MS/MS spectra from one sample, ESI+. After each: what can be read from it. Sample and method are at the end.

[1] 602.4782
308.2292   9
307.2261   35 [C19H31O3+]
276.2035   23
275.2001   100 [C18H27O2+]
257.1898   19 [C18H25O+]
239.1792   15 [C18H23+]
237.1482   11 [C14H21O3+]
163.1118   20 [C11H15O+]
159.1168   11 [C12H15+]
149.0961   16 [C10H13O+]
147.1168   11 [C11H15+]
145.1011   17 [C11H13+]
135.1167   7 [C10H15+]
133.1012   17 [C10H13+]
131.0855   9 [C10H11+]
125.0960   7 [C8H13O+]
121.1011   12 [C9H13+]
119.0855   14 [C9H11+]
109.1012   7 [C8H13+]
107.0855   12 [C8H11+]
105.0698   12 [C8H9+]
95.0855   11 [C7H11+]
95.0491   10 [C6H7O+]
93.0699   10 [C7H9+]
91.0542   8 [C7H7+]
83.0856   12 [C6H11+]
81.0700   11 [C6H9+]
79.0544   8 [C6H7+]
Interpretation: Tentative composition C37H64NO5+. Eluted at 6.4 min.

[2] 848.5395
571.2737   5
570.2856   19 [C28H45NO9P+]
569.2775   30 [C28H44NO9P+•]
569.2040   7
568.2758   5
539.2227   37
538.2189   100 [C24H38NNaO9P+]
536.2486   8
535.2396   6
507.2046   15
506.1923   45 [C23H34NNaO8P+]
479.2082   13
478.2057   23
464.2314   4
463.2184   7
450.2073   13
415.1189   4
133.0866   6
107.0863   4 [C8H11+]
89.0605   13
87.0446   5 [C4H7O2+]
81.0707   5 [C6H9+]
80.0550   4
Interpretation: Tentative composition C45H80NNaO10P+. Another ion of the same compound would help confirm this. Eluted at 6.3 min.

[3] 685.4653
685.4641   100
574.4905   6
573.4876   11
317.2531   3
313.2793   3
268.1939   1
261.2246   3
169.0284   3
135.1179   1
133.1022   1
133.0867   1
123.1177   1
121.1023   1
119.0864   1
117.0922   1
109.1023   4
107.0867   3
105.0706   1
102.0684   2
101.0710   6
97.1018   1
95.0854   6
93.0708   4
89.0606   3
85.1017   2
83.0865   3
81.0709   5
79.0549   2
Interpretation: Low-mass fragments fit 133.0867 C6H13O3+, 123.1177 C9H15+, 105.0706 C8H9+, 101.0710 C4H9N2O+, 97.1018 C7H13+, 95.0854 C7H11+, 85.1017 C6H13+, 79.0549 C6H7+. Eluted at 6.4 min.

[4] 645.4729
645.4721   4 [C39H65O7+ precursor]
178.0580   11
177.0547   100 [C10H9O3+]
145.0284   24 [C9H5O2+]
Interpretation: Tentative composition C39H65O7+. Eluted at 6.4 min.

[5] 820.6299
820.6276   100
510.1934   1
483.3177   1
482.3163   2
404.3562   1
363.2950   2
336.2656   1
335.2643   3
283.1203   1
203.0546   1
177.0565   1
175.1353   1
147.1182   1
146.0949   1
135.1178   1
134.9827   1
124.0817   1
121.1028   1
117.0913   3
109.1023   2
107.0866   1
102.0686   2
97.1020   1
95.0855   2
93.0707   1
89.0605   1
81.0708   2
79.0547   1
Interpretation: Composition C46H87NNaO9+; not identified further. Another ion of the same compound would help confirm this. Eluted at 6.5 min.

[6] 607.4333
607.4332   100 [C37H60NaO5+ precursor]
330.2118   3
329.2082   12 [C19H30NaO3+]
Interpretation: Tentative composition C37H60NaO5+. Eluted at 6.4 min.

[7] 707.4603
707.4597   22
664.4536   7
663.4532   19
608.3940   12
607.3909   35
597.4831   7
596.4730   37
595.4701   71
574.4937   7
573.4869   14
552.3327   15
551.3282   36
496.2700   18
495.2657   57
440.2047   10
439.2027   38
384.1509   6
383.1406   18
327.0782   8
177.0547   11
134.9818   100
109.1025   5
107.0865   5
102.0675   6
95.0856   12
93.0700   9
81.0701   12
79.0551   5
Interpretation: C38H69NaO8P+; most likely C38H69O8P as [M+Na]+. No structure assigned. Eluted at 6.5 min.

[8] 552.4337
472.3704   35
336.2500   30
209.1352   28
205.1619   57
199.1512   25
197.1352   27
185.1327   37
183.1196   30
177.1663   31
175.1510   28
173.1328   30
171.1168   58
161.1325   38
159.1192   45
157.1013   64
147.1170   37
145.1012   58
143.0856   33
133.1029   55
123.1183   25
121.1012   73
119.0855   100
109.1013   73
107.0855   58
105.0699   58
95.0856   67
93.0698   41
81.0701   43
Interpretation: Low-mass fragments fit 173.1328 C13H17+, 171.1168 C13H15+, 161.1325 C12H17+, 157.1013 C12H13+, 147.1170 C11H15+, 145.1012 C11H13+, 143.0856 C11H11+, 121.1012 C9H13+, 119.0855 C9H11+, 109.1013 C8H13+, 107.0855 C8H11+, 105.0699 C8H9+, 95.0856 C7H11+, 93.0698 C7H9+, 81.0701 C6H9+. Eluted at 6.5 min.

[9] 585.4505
307.2268   20 [C19H31O3+]
276.2029   20
275.2001   100 [C18H27O2+]
257.1897   21 [C18H25O+]
239.1829   13
205.1617   13
173.1349   16
165.1298   12
163.1121   18 [C11H15O+]
159.1190   15
149.0962   17 [C10H13O+]
147.1168   20 [C11H15+]
145.1011   26 [C11H13+]
135.1186   13
133.1012   25 [C10H13+]
131.0872   11
121.1011   24 [C9H13+]
119.0855   23 [C9H11+]
109.1013   35 [C8H13+]
107.0857   24 [C8H11+]
105.0699   19 [C8H9+]
95.0865   25 [C7H11+]
95.0501   15 [C6H7O+]
93.0708   26 [C7H9+]
91.0550   12 [C7H7+]
83.0865   19 [C6H11+]
81.0701   30 [C6H9+]
79.0551   13 [C6H7+]
Interpretation: Tentative composition C37H61O5+. Eluted at 6.4 min.

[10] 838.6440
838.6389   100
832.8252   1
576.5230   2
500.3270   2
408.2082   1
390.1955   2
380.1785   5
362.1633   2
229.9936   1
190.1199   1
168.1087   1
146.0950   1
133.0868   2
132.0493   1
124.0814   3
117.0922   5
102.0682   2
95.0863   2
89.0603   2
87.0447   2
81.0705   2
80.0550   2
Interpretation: Low-mass fragments fit 95.0863 C7H11+, 89.0603 C4H9O2+, 87.0447 C4H7O2+, 81.0705 C6H9+. Eluted at 6.4 min.

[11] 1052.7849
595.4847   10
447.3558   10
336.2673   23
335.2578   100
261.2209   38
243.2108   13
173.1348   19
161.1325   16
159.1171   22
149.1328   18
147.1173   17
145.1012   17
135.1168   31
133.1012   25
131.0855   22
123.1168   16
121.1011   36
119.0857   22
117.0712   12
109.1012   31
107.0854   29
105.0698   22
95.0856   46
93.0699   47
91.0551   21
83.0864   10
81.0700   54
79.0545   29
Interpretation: Low-mass fragments fit 161.1325 C12H17+, 159.1171 C12H15+, 149.1328 C11H17+, 147.1173 C11H15+, 145.1012 C11H13+, 135.1168 C10H15+, 133.1012 C10H13+, 131.0855 C10H11+, 123.1168 C9H15+, 121.1011 C9H13+, 119.0857 C9H11+, 109.1012 C8H13+, 107.0854 C8H11+, 105.0698 C8H9+, 95.0856 C7H11+, 93.0699 C7H9+, 81.0700 C6H9+, 79.0545 C6H7+. Eluted at 6.5 min.

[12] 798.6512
619.5875   4
618.5828   8 [C40H76NO3+ loss of C6H12O6]
602.5836   5
601.5753   9 [C37H77O5+ loss of C9H11NO4]
600.5714   18 [C40H74NO2+ loss of C6H14O7]
519.2916   5
280.2631   7 [C18H34NO+]
263.2563   22
262.2526   100 [C18H32N+]
250.2526   6 [C17H32N+]
121.1012   5 [C9H13+]
95.0855   5 [C7H11+]
94.0651   5 [C6H8N+]
93.0700   4 [C7H9+]
81.0700   5 [C6H9+]
Interpretation: Tentatively the lipid HexCer 40:2;O3 (C46H87NO9, [M+H]+). Eluted at 6.5 min.

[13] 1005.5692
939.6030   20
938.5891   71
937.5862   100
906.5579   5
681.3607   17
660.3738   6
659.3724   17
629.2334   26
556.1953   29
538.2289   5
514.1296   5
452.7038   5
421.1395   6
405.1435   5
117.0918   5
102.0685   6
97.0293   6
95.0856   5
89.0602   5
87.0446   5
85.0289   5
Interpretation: Low-mass fragments fit 95.0856 C7H11+, 85.0289 C4H5O2+. Eluted at 6.5 min.

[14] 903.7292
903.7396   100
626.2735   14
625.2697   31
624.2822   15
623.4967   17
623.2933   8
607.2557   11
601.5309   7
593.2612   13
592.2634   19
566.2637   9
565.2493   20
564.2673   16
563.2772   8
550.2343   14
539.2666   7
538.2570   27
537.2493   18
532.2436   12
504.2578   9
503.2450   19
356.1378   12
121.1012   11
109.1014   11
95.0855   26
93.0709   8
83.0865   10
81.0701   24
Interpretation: Tentative composition C57H98NaO6+. The selected precursor is its M+2 isotope peak. Eluted at 6.5 min.

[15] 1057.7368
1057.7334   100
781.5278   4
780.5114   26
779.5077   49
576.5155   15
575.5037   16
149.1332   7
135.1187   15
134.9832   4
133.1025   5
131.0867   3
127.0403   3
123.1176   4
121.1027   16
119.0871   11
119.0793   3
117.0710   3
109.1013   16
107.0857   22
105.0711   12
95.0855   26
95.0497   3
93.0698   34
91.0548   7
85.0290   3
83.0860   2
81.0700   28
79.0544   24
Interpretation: Low-mass fragments fit 149.1332 C11H17+, 123.1176 C9H15+, 109.1013 C8H13+, 107.0857 C8H11+, 95.0855 C7H11+, 95.0497 C6H7O+, 93.0698 C7H9+, 91.0548 C7H7+, 85.0290 C4H5O2+, 83.0860 C6H11+, 81.0700 C6H9+, 79.0544 C6H7+. Eluted at 6.5 min.

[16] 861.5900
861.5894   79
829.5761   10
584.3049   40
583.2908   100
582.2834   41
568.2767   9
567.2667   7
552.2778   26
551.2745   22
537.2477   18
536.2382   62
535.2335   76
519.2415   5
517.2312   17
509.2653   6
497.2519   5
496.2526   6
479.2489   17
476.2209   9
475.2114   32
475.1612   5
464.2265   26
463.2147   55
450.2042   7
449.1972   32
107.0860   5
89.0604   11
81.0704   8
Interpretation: Low-mass fragments fit 107.0860 C8H11+, 89.0604 C4H9O2+, 81.0704 C6H9+. Eluted at 6.4 min.

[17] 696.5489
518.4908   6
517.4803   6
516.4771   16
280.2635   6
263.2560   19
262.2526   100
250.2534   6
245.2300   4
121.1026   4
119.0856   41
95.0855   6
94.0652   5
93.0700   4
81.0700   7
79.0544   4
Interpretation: Low-mass fragments fit 119.0856 C9H11+, 95.0855 C7H11+, 94.0652 C6H8N+, 81.0700 C6H9+. Eluted at 6.3 min.

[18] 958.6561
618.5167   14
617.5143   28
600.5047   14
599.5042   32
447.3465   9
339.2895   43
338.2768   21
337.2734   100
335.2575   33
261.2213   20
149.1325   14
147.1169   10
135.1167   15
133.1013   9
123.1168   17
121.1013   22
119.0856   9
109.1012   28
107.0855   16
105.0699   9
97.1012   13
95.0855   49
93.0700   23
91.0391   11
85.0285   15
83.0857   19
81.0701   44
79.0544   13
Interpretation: Low-mass fragments fit 149.1325 C11H17+, 147.1169 C11H15+, 135.1167 C10H15+, 133.1013 C10H13+, 123.1168 C9H15+, 121.1013 C9H13+, 119.0856 C9H11+, 109.1012 C8H13+, 107.0855 C8H11+, 105.0699 C8H9+, 97.1012 C7H13+, 95.0855 C7H11+, 93.0700 C7H9+, 91.0391 C3H7O3+, 85.0285 C4H5O2+, 83.0857 C6H11+, 81.0701 C6H9+, 79.0544 C6H7+. Eluted at 6.5 min.

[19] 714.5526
535.4913   4
534.4879   10 [C34H64NO3+ loss of C6H12O6]
518.4915   4 [C34H64NO2+ loss of C6H12O7]
517.4807   8
516.4773   17 [C34H62NO2+ loss of C6H14O7]
280.2629   7 [C18H34NO+]
272.2581   4 [C16H34NO2+]
263.2563   21
262.2526   100 [C18H32N+]
250.2528   8 [C17H32N+]
245.2262   4 [C18H29+]
121.1011   4 [C9H13+]
95.0855   4 [C7H11+]
94.0651   4 [C6H8N+]
81.0700   4 [C6H9+]
Interpretation: Tentatively the lipid HexCer 34:2;O3 (C40H75NO9, [M+H]+). Eluted at 6.3 min.

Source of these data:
Species: Zea mays with Bacillus subtilis
Mass spectrometer: Q-Exactive
Preparation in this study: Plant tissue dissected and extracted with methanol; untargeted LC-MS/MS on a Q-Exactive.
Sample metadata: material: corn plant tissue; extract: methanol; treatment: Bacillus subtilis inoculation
Data set: Corn-Bacillus Interaction V
MassIVE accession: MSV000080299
